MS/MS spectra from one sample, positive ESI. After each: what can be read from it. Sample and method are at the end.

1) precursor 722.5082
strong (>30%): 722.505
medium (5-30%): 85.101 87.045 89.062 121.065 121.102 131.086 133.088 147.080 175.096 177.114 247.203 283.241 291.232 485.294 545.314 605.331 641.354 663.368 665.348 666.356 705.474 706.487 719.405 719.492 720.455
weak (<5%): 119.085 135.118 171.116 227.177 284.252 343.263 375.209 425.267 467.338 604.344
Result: Ion formula C37H72NO12+; adduct and structure open. This scan alone may not settle the call. It comes off at 6.4 min.

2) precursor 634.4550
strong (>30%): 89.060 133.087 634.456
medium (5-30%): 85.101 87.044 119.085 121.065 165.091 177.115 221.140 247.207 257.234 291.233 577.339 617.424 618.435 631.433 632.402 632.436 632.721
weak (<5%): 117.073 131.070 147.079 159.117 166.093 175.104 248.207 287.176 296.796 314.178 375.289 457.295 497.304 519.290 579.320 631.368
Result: By mass alone: 159.117 C12H15+, 121.065 C8H9O+, 119.085 C9H11+, 89.060 C4H9O2+, 87.044 C4H7O2+, 85.101 C6H13+. No formula scored well. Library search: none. It comes off at 6.4 min.

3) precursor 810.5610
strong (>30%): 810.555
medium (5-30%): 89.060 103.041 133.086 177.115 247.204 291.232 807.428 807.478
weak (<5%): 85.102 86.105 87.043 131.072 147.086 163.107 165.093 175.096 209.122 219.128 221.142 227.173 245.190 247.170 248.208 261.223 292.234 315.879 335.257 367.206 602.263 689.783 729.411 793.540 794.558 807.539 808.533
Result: Tentative composition C41H80NO14+. This scan alone may not settle the call. Estimated probability 0.71. It comes off at 6.4 min.
Peak formulas, by exact mass: 810.555 C41H80NO14+ precursor; 367.206 C27H27O+; 335.257 C21H35O3+; 291.232 C19H31O2+; 247.204 C17H27O+; 245.190 C17H25O+; 177.115 C11H15NO+•; 175.096 C8H15O4+; 89.060 C4H9O2+; 87.043 C4H7O2+

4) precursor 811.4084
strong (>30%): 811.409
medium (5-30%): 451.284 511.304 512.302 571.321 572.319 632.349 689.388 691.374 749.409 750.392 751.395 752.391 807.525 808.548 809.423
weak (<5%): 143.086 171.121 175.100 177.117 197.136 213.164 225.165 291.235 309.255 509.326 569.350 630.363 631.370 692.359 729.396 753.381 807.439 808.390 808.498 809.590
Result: Tentative composition C39H64NaO16+. This scan alone may not settle the call. It comes off at 6.5 min.

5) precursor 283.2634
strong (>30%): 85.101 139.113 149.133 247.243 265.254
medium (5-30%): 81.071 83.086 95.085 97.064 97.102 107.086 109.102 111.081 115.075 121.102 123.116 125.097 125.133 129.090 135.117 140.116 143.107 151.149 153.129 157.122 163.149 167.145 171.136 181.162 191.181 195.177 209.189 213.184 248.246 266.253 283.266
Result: Ion formula C18H35O2+; adduct and structure open. This scan alone may not settle the call. It comes off at 6.5 min.

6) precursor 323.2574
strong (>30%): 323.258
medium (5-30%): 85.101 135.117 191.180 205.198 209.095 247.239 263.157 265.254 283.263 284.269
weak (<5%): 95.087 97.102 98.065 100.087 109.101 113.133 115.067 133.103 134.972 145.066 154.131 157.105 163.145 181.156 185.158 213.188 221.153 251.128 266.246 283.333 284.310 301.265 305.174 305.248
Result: Tentative composition C20H35O3+. This scan alone may not settle the call. It comes off at 6.5 min.

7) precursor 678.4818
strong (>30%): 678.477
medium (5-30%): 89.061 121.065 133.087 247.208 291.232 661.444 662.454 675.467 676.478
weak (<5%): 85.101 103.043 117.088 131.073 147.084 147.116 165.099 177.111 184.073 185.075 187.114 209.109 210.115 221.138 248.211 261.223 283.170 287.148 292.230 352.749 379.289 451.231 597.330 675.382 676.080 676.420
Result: Ion formula C35H68NO11+; adduct and structure open. This scan alone may not settle the call. It comes off at 6.4 min.

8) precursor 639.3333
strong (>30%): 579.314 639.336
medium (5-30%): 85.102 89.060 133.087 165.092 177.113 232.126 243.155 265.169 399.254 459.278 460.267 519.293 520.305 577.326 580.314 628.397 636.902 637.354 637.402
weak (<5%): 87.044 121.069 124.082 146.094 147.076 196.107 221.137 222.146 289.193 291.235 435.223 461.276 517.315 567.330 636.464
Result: Tentative composition C31H52NaO12+. This scan alone may not settle the call. Estimated probability 0.77. It comes off at 6.4 min.
Peak formulas, by exact mass: 639.336 C31H52NaO12+ precursor; 579.314 C29H48NaO10+ (loss of C2H4O2); 520.305 C29H44O8+•; 461.276 C23H41O9+; 460.267 C23H40O9+•; 459.278 C20H43O11+; 435.223 C20H35O10+; 243.155 C11H24NaO4+; 221.137 C10H21O5+; 89.060 C4H9O2+; 87.044 C4H7O2+
Structure candidates for C31H52O12 [M+Na]+, most likely first: 7% CCCCCCCCCCCCCC(=O)OCC(O)CC1OC(COC(C)=O)C(OC(C)=O)C(OC(C)=O)C1OC(C)=O; 3% CCCCCC(C=CC1C(OC(C)=O)CC(OC2OC(CO)C(O)C(O)C2O)C1CCCCCCC(=O)OC)OC(C)=O (in silico); 90% not listed

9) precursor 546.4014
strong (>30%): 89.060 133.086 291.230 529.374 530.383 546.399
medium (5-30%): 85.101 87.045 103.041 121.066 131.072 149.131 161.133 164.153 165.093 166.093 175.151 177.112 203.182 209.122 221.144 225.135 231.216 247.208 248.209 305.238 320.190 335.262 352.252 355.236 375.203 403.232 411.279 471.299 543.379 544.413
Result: Tentative composition C29H56NO8+. Estimated probability 0.89. It comes off at 6.4 min.
Peak formulas, by exact mass: 546.399 C29H56NO8+ precursor; 529.374 C29H53O8+ (loss of NH3); 403.232 C20H35O8+; 355.236 C19H33NO5+•; 291.230 C19H31O2+; 225.135 C12H19NO3+•; 161.133 C12H17+; 87.045 C4H7O2+; 85.101 C6H13+

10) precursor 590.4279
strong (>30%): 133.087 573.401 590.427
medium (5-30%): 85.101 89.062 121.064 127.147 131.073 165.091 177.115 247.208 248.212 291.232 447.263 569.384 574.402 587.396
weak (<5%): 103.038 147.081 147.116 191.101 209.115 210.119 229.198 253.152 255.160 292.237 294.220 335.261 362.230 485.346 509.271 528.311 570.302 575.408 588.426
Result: Tentative composition C31H60NO9+. Estimated probability 0.79. It comes off at 6.4 min.
Peak formulas, by exact mass: 590.427 C31H60NO9+ precursor; 573.401 C31H57O9+ (loss of NH3); 485.346 C27H49O7+; 294.220 C21H28N+; 291.232 C19H31O2+; 209.115 C12H17O3+; 177.115 C11H15NO+•; 165.091 C10H13O2+; 147.116 C11H15+; 147.081 C10H11O+; 127.147 C9H19+; 121.064 C8H9O+; 103.038 C4H7O3+; 85.101 C6H13+

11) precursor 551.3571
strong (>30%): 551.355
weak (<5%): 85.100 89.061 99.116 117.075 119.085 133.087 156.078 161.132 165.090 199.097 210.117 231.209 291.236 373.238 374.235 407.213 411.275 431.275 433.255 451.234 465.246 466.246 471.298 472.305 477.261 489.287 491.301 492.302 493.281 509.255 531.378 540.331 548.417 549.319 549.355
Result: Tentative composition C29H52NaO8+. This ion alone may not settle the call. It comes off at 6.4 min.

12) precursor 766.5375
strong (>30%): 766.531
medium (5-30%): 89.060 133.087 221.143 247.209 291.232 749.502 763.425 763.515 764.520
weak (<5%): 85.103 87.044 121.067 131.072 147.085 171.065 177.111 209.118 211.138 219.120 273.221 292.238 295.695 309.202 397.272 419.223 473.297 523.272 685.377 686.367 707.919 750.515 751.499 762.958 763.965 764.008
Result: By mass alone: 89.060 C4H9O2+, 87.044 C4H7O2+. No formula scored well. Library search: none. It comes off at 6.4 min.

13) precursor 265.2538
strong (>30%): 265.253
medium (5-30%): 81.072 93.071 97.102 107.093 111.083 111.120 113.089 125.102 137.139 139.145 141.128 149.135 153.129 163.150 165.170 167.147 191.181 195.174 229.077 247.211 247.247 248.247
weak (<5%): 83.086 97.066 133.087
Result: Ion formula C18H33O+; adduct and structure open. This scan alone may not settle the call. It comes off at 6.5 min.

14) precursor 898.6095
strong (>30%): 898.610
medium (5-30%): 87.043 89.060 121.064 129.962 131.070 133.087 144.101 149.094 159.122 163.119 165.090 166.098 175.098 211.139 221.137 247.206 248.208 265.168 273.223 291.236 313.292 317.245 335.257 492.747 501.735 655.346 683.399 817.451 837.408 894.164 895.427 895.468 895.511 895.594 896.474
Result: Tentative composition C45H88NO16+. It comes off at 6.4 min.

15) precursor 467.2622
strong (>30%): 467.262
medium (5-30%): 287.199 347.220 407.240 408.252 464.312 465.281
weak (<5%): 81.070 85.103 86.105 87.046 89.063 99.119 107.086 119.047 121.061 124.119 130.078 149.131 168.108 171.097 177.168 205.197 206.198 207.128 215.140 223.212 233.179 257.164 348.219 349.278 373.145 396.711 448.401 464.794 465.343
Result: Tentative composition C23H40NaO8+. This scan alone may not settle the call. It comes off at 6.4 min.

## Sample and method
Organism: Homo sapiens
Mass spectrometer: maXis
Study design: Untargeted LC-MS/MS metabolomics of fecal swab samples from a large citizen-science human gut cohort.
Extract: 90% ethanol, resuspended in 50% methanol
Clinical group: unhealthy (not otherwise specified)
Material: feces
Dataset: AmericanGut3K dataset
